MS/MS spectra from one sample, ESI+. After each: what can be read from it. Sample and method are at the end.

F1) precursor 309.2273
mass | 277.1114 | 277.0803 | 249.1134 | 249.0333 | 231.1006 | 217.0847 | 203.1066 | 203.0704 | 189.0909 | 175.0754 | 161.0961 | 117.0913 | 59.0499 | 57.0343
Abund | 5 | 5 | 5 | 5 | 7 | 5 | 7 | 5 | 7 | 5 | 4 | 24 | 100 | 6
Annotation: Ion C15H33O6+, likely [M+H]+ of C15H32O6; structure open. Class: Organooxygen compounds. (p = 0.89). Eluted at 326 s.
Structure candidates for C15H32O6 [M+H]+, most likely first: 24% PPG (5), CC(O)COC(C)COC(C)COC(C)COC(C)CO; 76% something else
Annotated peaks: 57.0343: C3H5O+; 59.0499: C3H7O+; 117.0913: C6H13O2+; 161.0961: C11H13O+

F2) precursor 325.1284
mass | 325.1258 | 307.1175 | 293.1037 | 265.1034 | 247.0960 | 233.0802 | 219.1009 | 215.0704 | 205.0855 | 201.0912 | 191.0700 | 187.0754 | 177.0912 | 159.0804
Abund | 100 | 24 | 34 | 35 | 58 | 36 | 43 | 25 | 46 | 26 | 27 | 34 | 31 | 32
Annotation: Mass differences fit CH4O to 293.1037. Low-mass fragments fit 159.0804 C11H11O+. Eluted at 329 s.

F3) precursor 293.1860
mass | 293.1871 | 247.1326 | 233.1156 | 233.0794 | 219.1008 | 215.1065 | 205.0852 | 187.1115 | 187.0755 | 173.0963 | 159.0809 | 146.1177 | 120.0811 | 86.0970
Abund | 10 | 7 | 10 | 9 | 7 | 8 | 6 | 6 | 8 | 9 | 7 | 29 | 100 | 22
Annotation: Tentatively COC(=O)C(CC(C)C)NC(=O)C(N)Cc1ccccc1 or a related isomer (C16H24N2O3, [M+H]+). Class: Carboxylic acids and derivatives. (p = 0.51). Eluted at 329 s.
Structure candidates for C16H24N2O3 [M+H]+, most likely first: 30% COC(=O)C(CC(C)C)NC(=O)C(N)Cc1ccccc1; 70% something else
Annotated peaks: 86.0970: C5H12N+; 120.0811: C8H10N+; 146.1177: C7H16NO2+; 159.0809: C11H11O+; 173.0963: C12H13O+; 187.1115: C13H15O+; 215.1065: C14H15O2+ (C2H10N2O lost); 247.1326: C15H19O3+ (CH6N2 lost); 293.1871: precursor

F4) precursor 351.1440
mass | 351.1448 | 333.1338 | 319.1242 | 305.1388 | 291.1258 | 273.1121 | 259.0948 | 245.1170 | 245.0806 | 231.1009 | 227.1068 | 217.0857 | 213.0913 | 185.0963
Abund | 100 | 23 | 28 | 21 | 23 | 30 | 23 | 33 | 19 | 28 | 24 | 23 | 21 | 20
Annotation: Ion C18H23O7+, likely [M+H]+ of C18H22O7; structure open. (p = 0.90). Eluted at 330 s.
Annotated peaks: 185.0963: C13H13O+; 213.0913: C14H13O2+; 217.0857: C13H13O3+; 227.1068: C15H15O2+; 245.0806: C14H13O4+; 245.1170: C15H17O3+; 273.1121: C16H17O4+ (C2H6O3 lost); 305.1388: C17H21O5+ (CH2O2 lost); 333.1338: C18H21O6+ (H2O lost); 351.1448: precursor

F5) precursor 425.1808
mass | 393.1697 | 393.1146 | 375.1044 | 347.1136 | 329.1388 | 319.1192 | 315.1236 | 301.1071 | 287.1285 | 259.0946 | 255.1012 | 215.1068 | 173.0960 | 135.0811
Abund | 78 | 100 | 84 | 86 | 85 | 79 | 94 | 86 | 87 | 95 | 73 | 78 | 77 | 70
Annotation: Composition C21H29O9+; not identified further. A better scan would help confirm this. (p = 0.95). Eluted at 330 s.
Annotated peaks: 135.0811: C9H11O+; 173.0960: C12H13O+; 215.1068: C14H15O2+; 287.1285: C17H19O4+; 315.1236: C18H19O5+; 319.1192: C17H19O6+; 329.1388: C19H21O5+ (C2H8O4 lost); 347.1136: C18H19O7+ (C3H10O2 lost)

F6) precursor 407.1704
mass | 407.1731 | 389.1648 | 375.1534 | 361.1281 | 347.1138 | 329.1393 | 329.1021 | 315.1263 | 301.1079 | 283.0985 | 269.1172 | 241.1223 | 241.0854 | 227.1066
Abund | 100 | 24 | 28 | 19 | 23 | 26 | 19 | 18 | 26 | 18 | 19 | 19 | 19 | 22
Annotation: Ion C21H27O8+, likely [M+H]+ of C21H26O8; structure open. (p = 0.83). Eluted at 331 s.
Structure candidates for C21H26O8 [M+H]+, most likely first: 20% Ailantinol A, COC(=O)C(C)C1CC(=O)OC2CC3C(C)=CC(=O)C(O)C3(C)C3C(=O)OCC213; 3% COC(=O)CC1C(C)C(=O)OC2CC3C(C)=CC(=O)C(O)C3(C)C3C(=O)OCC213; 77% something else
Annotated peaks: 227.1066: C15H15O2+; 241.1223: C16H17O2+; 269.1172: C17H17O3+; 301.1079: C17H17O5+; 329.1021: C18H17O6+ (C3H10O2 lost); 329.1393: C19H21O5+ (C2H6O3 lost); 347.1138: C18H19O7+ (C3H8O lost); 361.1281: C19H21O7+ (C2H6O lost); 407.1731: precursor

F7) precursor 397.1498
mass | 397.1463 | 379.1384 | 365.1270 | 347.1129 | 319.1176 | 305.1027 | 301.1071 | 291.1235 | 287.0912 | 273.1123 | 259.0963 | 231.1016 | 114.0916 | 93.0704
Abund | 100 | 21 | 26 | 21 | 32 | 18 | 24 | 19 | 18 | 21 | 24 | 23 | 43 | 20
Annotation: Low-mass fragments fit 114.0916 C6H12NO+, 93.0704 C7H9+. Eluted at 332 s.

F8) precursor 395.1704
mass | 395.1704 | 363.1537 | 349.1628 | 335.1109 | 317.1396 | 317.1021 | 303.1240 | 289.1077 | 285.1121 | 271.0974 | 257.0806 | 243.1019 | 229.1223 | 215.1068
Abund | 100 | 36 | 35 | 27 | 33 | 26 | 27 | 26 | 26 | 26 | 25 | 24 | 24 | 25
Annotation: Tentative composition C20H27O8+. (p = 0.58). Eluted at 336 s.
Structure candidates for C20H26O8 [M+H]+, most likely first: 15% CCOC(=O)C1C(=O)CC(C)(O)C(C(=O)OCC)C1c1ccc(O)c(OC)c1; 85% something else
Annotated peaks: 215.1068: C14H15O2+; 229.1223: C15H17O2+; 243.1019: C15H15O3+; 285.1121: C17H17O4+; 289.1077: C16H17O5+; 303.1240: C17H19O5+ (C3H8O3 lost); 317.1021: C17H17O6+ (C3H10O2 lost); 317.1396: C18H21O5+ (C2H6O3 lost); 395.1704: precursor

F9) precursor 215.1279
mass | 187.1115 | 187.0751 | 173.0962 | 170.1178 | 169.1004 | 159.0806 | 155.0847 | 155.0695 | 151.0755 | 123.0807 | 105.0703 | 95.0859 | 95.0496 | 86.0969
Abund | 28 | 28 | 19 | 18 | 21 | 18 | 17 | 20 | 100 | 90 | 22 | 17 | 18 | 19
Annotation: Low-mass fragments fit 170.1178 C9H16NO2+, 123.0807 C8H11O+, 95.0859 C7H11+, 95.0496 C6H7O+, 86.0969 C5H12N+. Eluted at 338 s.

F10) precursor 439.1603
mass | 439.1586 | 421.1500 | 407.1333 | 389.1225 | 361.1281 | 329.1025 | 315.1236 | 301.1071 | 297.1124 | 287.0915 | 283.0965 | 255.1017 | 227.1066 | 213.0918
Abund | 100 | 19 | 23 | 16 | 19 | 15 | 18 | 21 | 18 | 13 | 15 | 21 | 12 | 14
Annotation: Likely calcium adduct ion: CaC15H31N2O10+. (p = 0.57). Eluted at 339 s.

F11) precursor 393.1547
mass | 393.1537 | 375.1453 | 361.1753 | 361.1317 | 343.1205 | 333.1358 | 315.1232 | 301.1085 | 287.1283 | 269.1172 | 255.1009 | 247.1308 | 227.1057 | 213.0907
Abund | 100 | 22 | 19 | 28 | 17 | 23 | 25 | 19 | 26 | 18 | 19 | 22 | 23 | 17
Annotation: Composition C20H25O8+; not identified further. (p = 1.00). Eluted at 339 s.
Annotated peaks: 213.0907: C14H13O2+; 269.1172: C17H17O3+; 287.1283: C17H19O4+; 301.1085: C17H17O5+ (C3H8O3 lost); 315.1232: C18H19O5+ (C2H6O3 lost); 375.1453: C20H23O7+ (H2O lost); 393.1537: precursor

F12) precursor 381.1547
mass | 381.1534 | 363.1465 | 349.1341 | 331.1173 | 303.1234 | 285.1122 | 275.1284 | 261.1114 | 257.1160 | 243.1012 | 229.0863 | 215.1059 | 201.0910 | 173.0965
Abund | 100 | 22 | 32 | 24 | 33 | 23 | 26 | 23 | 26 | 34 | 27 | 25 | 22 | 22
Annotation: Ion C19H25O8+, likely [M+H]+ of C19H24O8; structure open. (p = 0.93). Eluted at 341 s.
Annotated peaks: 173.0965: C12H13O+; 201.0910: C13H13O2+; 229.0863: C14H13O3+; 275.1284: C16H19O4+; 285.1122: C17H17O4+ (C2H8O4 lost); 303.1234: C17H19O5+ (C2H6O3 lost); 381.1534: precursor

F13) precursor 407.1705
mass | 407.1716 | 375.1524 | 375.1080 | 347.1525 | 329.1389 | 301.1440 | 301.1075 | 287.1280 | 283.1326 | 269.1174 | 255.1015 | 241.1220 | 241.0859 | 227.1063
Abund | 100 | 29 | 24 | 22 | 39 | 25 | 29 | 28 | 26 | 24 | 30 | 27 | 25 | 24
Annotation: Tentatively Ailantinol A, COC(=O)C(C)C1CC(=O)OC2CC3C(C)=CC(=O)C(O)C3(C)C3C(=O)OCC213 or a related isomer (C21H26O8, [M+H]+). (p = 0.50). Eluted at 341 s.
Structure candidates for C21H26O8 [M+H]+, most likely first: 13% Ailantinol A, COC(=O)C(C)C1CC(=O)OC2CC3C(C)=CC(=O)C(O)C3(C)C3C(=O)OCC213; 87% something else
Annotated peaks: 241.0859: C15H13O3+; 241.1220: C16H17O2+; 255.1015: C16H15O3+; 269.1174: C17H17O3+; 287.1280: C17H19O4+; 301.1075: C17H17O5+; 301.1440: C18H21O4+; 329.1389: C19H21O5+ (C2H6O3 lost); 407.1716: precursor

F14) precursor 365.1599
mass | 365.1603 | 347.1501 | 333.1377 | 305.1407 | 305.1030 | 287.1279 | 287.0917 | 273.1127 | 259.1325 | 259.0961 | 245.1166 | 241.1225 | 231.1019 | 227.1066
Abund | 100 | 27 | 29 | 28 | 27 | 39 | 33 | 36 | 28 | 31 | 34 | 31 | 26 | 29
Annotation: Ion C19H25O7+, likely [M+H]+ of C19H24O7; structure open. (p = 0.84). Eluted at 343 s.
Annotated peaks: 227.1066: C15H15O2+; 231.1019: C14H15O3+; 241.1225: C16H17O2+; 273.1127: C16H17O4+ (C3H8O3 lost); 287.0917: C16H15O5+ (C3H10O2 lost); 287.1279: C17H19O4+ (C2H6O3 lost); 305.1030: C16H17O6+ (C3H8O lost); 347.1501: C19H23O6+ (H2O lost); 365.1603: precursor

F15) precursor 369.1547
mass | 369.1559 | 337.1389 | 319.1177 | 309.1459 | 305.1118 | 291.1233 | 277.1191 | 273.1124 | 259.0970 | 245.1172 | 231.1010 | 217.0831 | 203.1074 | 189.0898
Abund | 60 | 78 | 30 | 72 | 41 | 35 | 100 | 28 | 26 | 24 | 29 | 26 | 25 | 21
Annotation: Ion C18H25O8+, likely [M+H]+ of C18H24O8; structure open. (p = 0.85). Eluted at 346 s.
Annotated peaks: 203.1074: C13H15O2+; 245.1172: C15H17O3+; 259.0970: C15H15O4+; 273.1124: C16H17O4+ (C2H8O4 lost); 291.1233: C16H19O5+ (C2H6O3 lost); 319.1177: C17H19O6+ (CH6O2 lost); 369.1559: precursor

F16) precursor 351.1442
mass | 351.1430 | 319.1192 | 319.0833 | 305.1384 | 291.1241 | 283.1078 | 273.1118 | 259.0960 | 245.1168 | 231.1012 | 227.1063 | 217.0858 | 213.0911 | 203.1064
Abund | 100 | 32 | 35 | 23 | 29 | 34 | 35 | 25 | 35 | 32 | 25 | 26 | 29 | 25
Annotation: Ion C18H23O7+, likely [M+H]+ of C18H22O7; structure open. (p = 0.88). Eluted at 346 s.
Annotated peaks: 203.1064: C13H15O2+; 213.0911: C14H13O2+; 217.0858: C13H13O3+; 227.1063: C15H15O2+; 291.1241: C16H19O5+ (C2H4O2 lost); 305.1384: C17H21O5+ (CH2O2 lost); 319.1192: C17H19O6+ (CH4O lost); 351.1430: precursor

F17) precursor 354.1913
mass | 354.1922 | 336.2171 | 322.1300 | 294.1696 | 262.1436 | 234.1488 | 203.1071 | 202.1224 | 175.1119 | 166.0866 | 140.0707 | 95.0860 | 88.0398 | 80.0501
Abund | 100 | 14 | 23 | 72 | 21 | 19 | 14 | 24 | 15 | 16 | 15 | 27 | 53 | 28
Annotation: Ion C18H28NO6+, likely [M+H]+ of C18H27NO6; structure open. (p = 0.92). Eluted at 347 s.
Structure candidates for C18H27NO6 [M+H]+, most likely first: 14% COC(=O)CC1C(C(C)=CC=CC(C)C(=O)OC)CNC1C(=O)OC (in silico); 86% something else
Annotated peaks: 80.0501: C5H6N+; 88.0398: C3H6NO2+; 95.0860: C7H11+; 140.0707: C7H10NO2+; 166.0866: C9H12NO2+; 175.1119: C12H15O+; 202.1224: C13H16NO+; 203.1071: C13H15O2+; 234.1488: C14H20NO2+; 262.1436: C15H20NO3+ (C3H8O3 lost); 354.1922: precursor

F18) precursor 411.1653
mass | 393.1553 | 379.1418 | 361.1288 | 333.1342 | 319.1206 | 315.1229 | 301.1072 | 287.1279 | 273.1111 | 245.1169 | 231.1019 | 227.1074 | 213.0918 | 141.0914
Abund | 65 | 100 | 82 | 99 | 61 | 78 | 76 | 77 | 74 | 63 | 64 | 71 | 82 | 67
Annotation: Ion C20H27O9+, likely [M+H]+ of C20H26O9; structure open. (p = 0.91). Eluted at 348 s.
Annotated peaks: 141.0914: C8H13O2+; 213.0918: C14H13O2+; 227.1074: C15H15O2+; 231.1019: C14H15O3+; 245.1169: C15H17O3+; 287.1279: C17H19O4+; 301.1072: C17H17O5+; 315.1229: C18H19O5+ (C2H8O4 lost); 333.1342: C18H21O6+ (C2H6O3 lost); 361.1288: C19H21O7+ (CH6O2 lost); 393.1553: C20H25O8+ (H2O lost)

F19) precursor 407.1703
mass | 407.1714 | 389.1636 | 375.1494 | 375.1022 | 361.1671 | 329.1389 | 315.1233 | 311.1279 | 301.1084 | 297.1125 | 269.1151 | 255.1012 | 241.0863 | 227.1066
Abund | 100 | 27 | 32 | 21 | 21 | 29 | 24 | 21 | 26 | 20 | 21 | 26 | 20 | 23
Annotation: Ion C21H27O8+, likely [M+H]+ of C21H26O8; structure open. (p = 0.84). Eluted at 348 s.
Annotated peaks: 227.1066: C15H15O2+; 241.0863: C15H13O3+; 297.1125: C18H17O4+; 301.1084: C17H17O5+; 311.1279: C19H19O4+ (C2H8O4 lost); 315.1233: C18H19O5+ (C3H8O3 lost); 329.1389: C19H21O5+ (C2H6O3 lost); 407.1714: precursor

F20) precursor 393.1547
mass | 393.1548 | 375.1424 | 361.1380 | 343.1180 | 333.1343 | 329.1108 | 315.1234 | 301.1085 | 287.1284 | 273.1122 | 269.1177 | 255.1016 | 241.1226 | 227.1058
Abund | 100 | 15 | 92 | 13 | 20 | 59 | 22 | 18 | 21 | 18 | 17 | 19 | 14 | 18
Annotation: Ion C20H25O8+, likely [M+H]+ of C20H24O8; structure open. (p = 0.85). Eluted at 348 s.
Annotated peaks: 241.1226: C16H17O2+; 255.1016: C16H15O3+; 269.1177: C17H17O3+; 273.1122: C16H17O4+; 287.1284: C17H19O4+; 301.1085: C17H17O5+ (C3H8O3 lost); 315.1234: C18H19O5+ (C2H6O3 lost); 333.1343: C18H21O6+ (C2H4O2 lost); 343.1180: C19H19O6+ (CH6O2 lost); 393.1548: precursor

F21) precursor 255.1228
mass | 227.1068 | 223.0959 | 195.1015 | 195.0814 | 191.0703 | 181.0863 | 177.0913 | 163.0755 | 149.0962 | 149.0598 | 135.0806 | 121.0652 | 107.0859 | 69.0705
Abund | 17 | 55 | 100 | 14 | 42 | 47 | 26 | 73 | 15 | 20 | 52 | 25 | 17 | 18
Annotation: Ion C13H19O5+, likely [M+H]+ of C13H18O5; structure open. (p = 0.86). Eluted at 348 s.
Annotated peaks: 69.0705: C5H9+; 107.0859: C8H11+; 121.0652: C8H9O+; 135.0806: C9H11O+; 149.0598: C9H9O2+; 149.0962: C10H13O+; 163.0755: C10H11O2+ (C3H8O3 lost); 177.0913: C11H13O2+ (C2H6O3 lost); 181.0863: C10H13O3+ (C3H6O2 lost); 191.0703: C11H11O3+ (C2H8O2 lost); 195.1015: C11H15O3+ (C2H4O2 lost)

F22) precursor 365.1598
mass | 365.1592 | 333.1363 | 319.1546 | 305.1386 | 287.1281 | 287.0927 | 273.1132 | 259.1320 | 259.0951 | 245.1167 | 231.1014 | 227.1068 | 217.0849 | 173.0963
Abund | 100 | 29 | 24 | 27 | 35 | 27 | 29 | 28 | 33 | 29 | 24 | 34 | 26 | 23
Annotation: Ion C19H25O7+, likely [M+H]+ of C19H24O7; structure open. (p = 0.85). Eluted at 349 s.
Annotated peaks: 173.0963: C12H13O+; 227.1068: C15H15O2+; 231.1014: C14H15O3+; 273.1132: C16H17O4+ (C3H8O3 lost); 287.0927: C16H15O5+ (C3H10O2 lost); 287.1281: C17H19O4+ (C2H6O3 lost); 305.1386: C17H21O5+ (C2H4O2 lost); 319.1546: C18H23O5+ (CH2O2 lost); 365.1592: precursor

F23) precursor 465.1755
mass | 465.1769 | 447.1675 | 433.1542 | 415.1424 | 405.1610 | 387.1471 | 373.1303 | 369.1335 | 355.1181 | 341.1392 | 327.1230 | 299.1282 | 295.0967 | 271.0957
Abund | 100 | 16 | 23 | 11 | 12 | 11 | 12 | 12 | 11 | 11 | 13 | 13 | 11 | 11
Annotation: Composition C23H29O10+; not identified further. (p = 0.92). Eluted at 350 s.
Annotated peaks: 299.1282: C18H19O4+; 327.1230: C19H19O5+; 341.1392: C20H21O5+; 355.1181: C20H19O6+; 369.1335: C21H21O6+ (C2H8O4 lost); 373.1303: C20H21O7+ (C3H8O3 lost); 447.1675: C23H27O9+ (H2O lost); 465.1769: precursor

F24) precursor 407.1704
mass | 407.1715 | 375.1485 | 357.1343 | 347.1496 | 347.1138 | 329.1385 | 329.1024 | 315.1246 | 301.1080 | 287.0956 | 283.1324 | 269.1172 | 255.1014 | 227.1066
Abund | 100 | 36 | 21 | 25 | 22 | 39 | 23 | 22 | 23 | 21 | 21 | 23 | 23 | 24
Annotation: Ion C21H27O8+, likely [M+H]+ of C21H26O8; structure open. (p = 0.84). Eluted at 354 s.
Annotated peaks: 227.1066: C15H15O2+; 255.1014: C16H15O3+; 269.1172: C17H17O3+; 301.1080: C17H17O5+; 329.1024: C18H17O6+ (C3H10O2 lost); 329.1385: C19H21O5+ (C2H6O3 lost); 347.1138: C18H19O7+ (C3H8O lost); 347.1496: C19H23O6+ (C2H4O2 lost); 357.1343: C20H21O6+ (CH6O2 lost); 407.1715: precursor

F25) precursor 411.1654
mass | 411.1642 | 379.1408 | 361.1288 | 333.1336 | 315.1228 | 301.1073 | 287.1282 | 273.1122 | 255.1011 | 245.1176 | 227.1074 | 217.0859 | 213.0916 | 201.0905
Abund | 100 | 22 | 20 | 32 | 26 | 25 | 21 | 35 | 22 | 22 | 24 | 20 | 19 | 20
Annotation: Ion C20H27O9+, likely [M+H]+ of C20H26O9; structure open. (p = 0.90). Eluted at 355 s.
Structure candidates for C20H26O9 [M+H]+, most likely first: 7% COC(=O)C(C)C1OC(=O)C=C2C1C(O)C1OC(=O)C3(C)CC(O)C(O)C2(C)C13 (in silico); 3% COC(=O)C(C)C1OC(=O)CC2C1C(O)C1OC(=O)C3(C)C(O)C4OC4C2(C)C13 (in silico); 90% something else
Annotated peaks: 213.0916: C14H13O2+; 217.0859: C13H13O3+; 227.1074: C15H15O2+; 245.1176: C15H17O3+; 273.1122: C16H17O4+; 287.1282: C17H19O4+; 301.1073: C17H17O5+; 315.1228: C18H19O5+ (C2H8O4 lost); 333.1336: C18H21O6+ (C2H6O3 lost); 361.1288: C19H21O7+ (CH6O2 lost); 379.1408: C19H23O8+ (CH4O lost); 411.1642: precursor

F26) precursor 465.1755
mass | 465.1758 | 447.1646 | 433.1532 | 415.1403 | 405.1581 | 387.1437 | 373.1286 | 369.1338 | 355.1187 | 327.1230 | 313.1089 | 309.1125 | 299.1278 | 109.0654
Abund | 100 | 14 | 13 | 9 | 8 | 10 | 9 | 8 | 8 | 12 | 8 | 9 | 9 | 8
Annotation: Ion C23H29O10+, likely [M+H]+ of C23H28O10; structure open. (p = 0.84). Eluted at 357 s.
Annotated peaks: 109.0654: C7H9O+; 299.1278: C18H19O4+; 313.1089: C18H17O5+; 327.1230: C19H19O5+; 355.1187: C20H19O6+; 369.1338: C21H21O6+ (C2H8O4 lost); 373.1286: C20H21O7+ (C3H8O3 lost); 415.1403: C22H23O8+ (CH6O2 lost); 465.1758: precursor

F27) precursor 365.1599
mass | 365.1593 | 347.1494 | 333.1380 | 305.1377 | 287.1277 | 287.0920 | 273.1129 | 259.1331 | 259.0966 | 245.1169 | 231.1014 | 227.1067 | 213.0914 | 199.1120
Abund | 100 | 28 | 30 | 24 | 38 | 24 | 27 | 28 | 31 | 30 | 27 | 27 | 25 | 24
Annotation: Ion C19H25O7+, likely [M+H]+ of C19H24O7; structure open. (p = 0.85). Eluted at 357 s.
Annotated peaks: 199.1120: C14H15O+; 213.0914: C14H13O2+; 227.1067: C15H15O2+; 231.1014: C14H15O3+; 245.1169: C15H17O3+; 259.0966: C15H15O4+; 259.1331: C16H19O3+; 273.1129: C16H17O4+ (C3H8O3 lost); 287.0920: C16H15O5+ (C3H10O2 lost); 287.1277: C17H19O4+ (C2H6O3 lost); 347.1494: C19H23O6+ (H2O lost); 365.1593: precursor

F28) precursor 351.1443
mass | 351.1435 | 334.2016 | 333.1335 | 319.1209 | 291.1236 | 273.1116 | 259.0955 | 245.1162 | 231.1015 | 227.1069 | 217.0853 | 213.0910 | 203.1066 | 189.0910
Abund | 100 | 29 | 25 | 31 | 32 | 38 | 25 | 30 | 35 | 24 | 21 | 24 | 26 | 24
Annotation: Ion C18H23O7+, likely [M+H]+ of C18H22O7; structure open. (p = 0.89). Eluted at 359 s.
Annotated peaks: 189.0910: C12H13O2+; 203.1066: C13H15O2+; 213.0910: C14H13O2+; 227.1069: C15H15O2+; 231.1015: C14H15O3+; 291.1236: C16H19O5+ (C2H4O2 lost); 333.1335: C18H21O6+ (H2O lost); 351.1435: precursor

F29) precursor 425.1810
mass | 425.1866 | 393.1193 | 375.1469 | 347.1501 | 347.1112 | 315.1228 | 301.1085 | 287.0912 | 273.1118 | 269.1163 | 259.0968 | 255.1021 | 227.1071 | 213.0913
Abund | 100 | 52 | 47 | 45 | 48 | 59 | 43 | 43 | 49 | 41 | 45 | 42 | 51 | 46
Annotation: Tentative composition C21H29O9+. (p = 0.69). Eluted at 360 s.
Annotated peaks: 213.0913: C14H13O2+; 227.1071: C15H15O2+; 259.0968: C15H15O4+; 315.1228: C18H19O5+; 347.1501: C19H23O6+ (C2H6O3 lost); 425.1866: precursor

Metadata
Source given for the study: environmental samples
Preparation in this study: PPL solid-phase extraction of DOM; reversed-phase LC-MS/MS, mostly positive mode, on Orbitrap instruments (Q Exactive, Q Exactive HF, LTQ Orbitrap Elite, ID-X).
Material: algae extract 45% in marine DOM
Method: laboratory 7
Extract: PPL solid-phase extraction
Study: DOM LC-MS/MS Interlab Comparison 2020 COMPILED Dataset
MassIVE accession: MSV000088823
